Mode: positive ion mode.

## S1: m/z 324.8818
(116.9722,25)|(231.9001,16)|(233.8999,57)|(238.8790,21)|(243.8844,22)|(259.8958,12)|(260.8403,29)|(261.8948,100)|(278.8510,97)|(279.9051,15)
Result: Likely inorganic or metal-containing ion. Confidence 0.80. Eluted at 14.0 min.

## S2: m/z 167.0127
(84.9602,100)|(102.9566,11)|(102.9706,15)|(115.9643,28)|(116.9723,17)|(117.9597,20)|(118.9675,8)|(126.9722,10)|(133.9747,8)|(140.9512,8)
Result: Likely inorganic or metal-containing ion. Confidence 0.80. Eluted at 14.1 min.

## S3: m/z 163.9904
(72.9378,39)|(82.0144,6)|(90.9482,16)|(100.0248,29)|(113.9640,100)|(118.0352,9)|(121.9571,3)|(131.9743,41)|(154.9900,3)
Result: Probably not a sample metabolite as such: iron adduct ion, FeC5H6N3+. Confidence 0.89. Eluted at 14.1 min.

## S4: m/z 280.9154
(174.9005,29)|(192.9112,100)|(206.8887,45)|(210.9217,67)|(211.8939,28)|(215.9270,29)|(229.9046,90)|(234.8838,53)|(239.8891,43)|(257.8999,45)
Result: Likely inorganic or metal-containing ion. Confidence 0.80. Eluted at 14.1 min.

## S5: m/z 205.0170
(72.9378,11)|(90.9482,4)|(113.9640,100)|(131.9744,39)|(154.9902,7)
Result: Likely inorganic or metal-containing ion. Confidence 0.80. Eluted at 14.1 min.

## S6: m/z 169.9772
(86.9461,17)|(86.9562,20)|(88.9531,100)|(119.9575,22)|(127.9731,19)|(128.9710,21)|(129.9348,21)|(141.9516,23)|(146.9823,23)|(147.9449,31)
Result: Likely inorganic or metal-containing ion. Confidence 0.80. Eluted at 14.2 min.

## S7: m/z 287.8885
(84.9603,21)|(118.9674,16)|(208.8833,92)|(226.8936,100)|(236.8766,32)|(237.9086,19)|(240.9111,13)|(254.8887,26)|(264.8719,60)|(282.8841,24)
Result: Likely inorganic or metal-containing ion. Confidence 0.80. Eluted at 14.2 min.

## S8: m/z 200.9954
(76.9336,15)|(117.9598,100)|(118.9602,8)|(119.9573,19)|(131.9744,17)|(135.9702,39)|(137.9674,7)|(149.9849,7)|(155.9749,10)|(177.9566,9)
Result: Likely inorganic or metal-containing ion. Confidence 0.80. Eluted at 14.2 min.

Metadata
MS platform: Q Exactive
Sample: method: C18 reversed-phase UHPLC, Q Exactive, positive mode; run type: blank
Dataset: Lab Serum Samples - No Phree Kit 020520
MassIVE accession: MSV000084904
